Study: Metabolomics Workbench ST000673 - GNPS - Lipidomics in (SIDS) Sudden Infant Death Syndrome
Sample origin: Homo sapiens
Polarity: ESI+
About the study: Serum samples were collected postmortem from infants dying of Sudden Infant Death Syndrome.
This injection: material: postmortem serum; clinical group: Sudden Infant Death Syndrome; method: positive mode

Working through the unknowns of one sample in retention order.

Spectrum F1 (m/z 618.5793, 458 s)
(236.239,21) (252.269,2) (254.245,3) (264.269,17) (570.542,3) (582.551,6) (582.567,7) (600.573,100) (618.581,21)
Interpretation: A weak lead: Cer 40:3;O2, C40H75NO3, [M+H]+. (p = 0.56).
Peak formulas, by exact mass: 236.239 C16H30N+ | 264.269 C18H34N+ | 600.573 C40H74NO2+ | 618.581 C40H76NO3+ precursor

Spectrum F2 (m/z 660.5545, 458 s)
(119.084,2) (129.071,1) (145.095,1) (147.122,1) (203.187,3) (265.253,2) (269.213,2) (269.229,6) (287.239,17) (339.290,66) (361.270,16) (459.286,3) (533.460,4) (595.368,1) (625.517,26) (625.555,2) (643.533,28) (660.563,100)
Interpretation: Mass differences fit H2O + NH3 to 625.517. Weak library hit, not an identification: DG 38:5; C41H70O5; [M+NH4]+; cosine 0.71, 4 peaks.

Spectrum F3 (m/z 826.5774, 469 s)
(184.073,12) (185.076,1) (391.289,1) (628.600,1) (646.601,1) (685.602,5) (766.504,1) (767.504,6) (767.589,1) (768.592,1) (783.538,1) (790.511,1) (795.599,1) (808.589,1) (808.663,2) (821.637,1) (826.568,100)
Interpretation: Tentative composition C47H82NNaO7P+. Another ion of the same compound would help confirm this. (p = 0.53)

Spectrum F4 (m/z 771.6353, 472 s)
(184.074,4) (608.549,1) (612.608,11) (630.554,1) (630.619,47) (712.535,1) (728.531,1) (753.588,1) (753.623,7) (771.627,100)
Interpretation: Mass differences fit H2O to 753.623, C2H8NO4P to 630.619.

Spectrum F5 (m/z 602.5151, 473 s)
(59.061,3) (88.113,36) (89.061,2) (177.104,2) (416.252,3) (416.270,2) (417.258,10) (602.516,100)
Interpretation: Small ions: 88.113 C5H14N+, 59.061 C2H7N2+.

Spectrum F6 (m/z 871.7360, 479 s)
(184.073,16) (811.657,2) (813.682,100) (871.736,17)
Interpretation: Tentative composition C50H99N2O9+. Another ion of the same compound would help confirm this. (p = 0.54).
Peak formulas, by exact mass: 184.073 C9H12O4+• | 813.682 C48H93O9+ | 871.736 C50H99N2O9+ precursor

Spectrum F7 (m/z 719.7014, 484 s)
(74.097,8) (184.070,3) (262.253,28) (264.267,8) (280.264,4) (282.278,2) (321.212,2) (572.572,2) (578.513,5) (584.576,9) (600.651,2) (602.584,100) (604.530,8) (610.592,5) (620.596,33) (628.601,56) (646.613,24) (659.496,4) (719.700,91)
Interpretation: Candidate ion formulas, none certain: C46H91N2O3+ (score 0.69, explains 57%). The first would be C46H90N2O3 as [M+H]+. Assuming C46H91N2O3+: main product ions: 646.613 C42H80NO3+, 620.596 C40H78NO3+, 602.584 C40H76NO2+, 280.264 C18H34NO+, 264.267 C18H34N+, 262.253 C18H32N+, 74.097 C4H12N+.

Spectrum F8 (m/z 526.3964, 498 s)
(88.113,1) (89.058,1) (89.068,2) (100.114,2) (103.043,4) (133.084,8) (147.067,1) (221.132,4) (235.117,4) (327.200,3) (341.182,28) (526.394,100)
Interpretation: Likely formula C26H52O9 ([M+NH4]+, ion C26H56NO9+). (p = 0.88).
Peak formulas, by exact mass: 221.132 C17H17+ | 235.117 C10H19O6+ | 327.200 C14H31O8+ | 341.182 C14H29O9+ | 526.394 C26H56NO9+ precursor
Possible structures for C26H52O9 [M+NH4]+ (probability): CCCCCCCCCCCCOCCOCCOCCOCCOCCOCCOCC(=O)O: 15% | something else: 85%

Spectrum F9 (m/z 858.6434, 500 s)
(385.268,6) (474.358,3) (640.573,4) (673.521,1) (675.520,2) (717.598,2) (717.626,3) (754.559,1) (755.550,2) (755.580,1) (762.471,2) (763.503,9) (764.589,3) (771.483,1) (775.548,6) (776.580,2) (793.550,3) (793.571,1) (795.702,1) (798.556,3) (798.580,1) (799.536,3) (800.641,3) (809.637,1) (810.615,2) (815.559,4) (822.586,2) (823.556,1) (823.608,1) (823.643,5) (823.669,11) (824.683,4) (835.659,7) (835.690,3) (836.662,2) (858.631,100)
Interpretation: Mass differences fit H2O + NH3 to 823.608, C2H8NO4P to 717.626.

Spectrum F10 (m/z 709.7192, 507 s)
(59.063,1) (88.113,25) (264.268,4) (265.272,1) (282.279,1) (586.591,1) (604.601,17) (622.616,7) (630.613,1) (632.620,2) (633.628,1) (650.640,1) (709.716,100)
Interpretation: Small ions: 88.113 C5H14N+. Candidate ion formulas, none certain: C45H93N2O3+ (score 0.29, explains 48%).

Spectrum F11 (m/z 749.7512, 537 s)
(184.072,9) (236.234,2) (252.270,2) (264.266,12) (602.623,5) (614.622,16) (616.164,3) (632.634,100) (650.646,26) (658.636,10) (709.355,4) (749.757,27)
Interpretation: Candidate ion formulas, none certain: C48H97N2O3+ (score 0.18, explains 48%).

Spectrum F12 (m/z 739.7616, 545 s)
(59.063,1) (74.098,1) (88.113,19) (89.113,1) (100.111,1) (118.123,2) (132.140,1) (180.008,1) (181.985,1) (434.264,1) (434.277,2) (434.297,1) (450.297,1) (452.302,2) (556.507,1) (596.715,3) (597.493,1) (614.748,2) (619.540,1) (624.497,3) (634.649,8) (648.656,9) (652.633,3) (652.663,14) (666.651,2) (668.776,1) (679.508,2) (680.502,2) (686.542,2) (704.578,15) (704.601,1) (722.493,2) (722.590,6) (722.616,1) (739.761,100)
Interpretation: Small ions: 118.123 C6H16NO+, 88.113 C5H14N+.

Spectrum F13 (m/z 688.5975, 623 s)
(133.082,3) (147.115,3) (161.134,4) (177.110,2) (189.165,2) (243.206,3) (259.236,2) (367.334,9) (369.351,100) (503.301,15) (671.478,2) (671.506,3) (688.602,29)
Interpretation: A weak lead: CE 20:5, C47H74O2, [M+NH4]+. A better scan would help confirm this. (p = 0.69).
Peak formulas, by exact mass: 367.334 C27H43+ | 369.351 C27H45+ | 688.602 C47H78NO2+ precursor

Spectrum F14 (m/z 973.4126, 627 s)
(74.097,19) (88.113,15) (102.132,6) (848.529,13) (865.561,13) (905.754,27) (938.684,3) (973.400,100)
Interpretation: Small ions: 88.113 C5H14N+, 74.097 C4H12N+.

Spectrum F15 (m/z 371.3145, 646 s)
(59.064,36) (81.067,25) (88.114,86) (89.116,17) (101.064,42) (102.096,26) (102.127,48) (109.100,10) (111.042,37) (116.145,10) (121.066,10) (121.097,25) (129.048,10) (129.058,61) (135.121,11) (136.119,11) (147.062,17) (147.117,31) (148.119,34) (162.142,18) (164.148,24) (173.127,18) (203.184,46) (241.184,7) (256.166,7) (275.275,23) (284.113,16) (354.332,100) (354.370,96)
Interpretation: Small ions: 147.117 C11H15+, 121.097 C4H13N2O2+, 102.127 C6H16N+.

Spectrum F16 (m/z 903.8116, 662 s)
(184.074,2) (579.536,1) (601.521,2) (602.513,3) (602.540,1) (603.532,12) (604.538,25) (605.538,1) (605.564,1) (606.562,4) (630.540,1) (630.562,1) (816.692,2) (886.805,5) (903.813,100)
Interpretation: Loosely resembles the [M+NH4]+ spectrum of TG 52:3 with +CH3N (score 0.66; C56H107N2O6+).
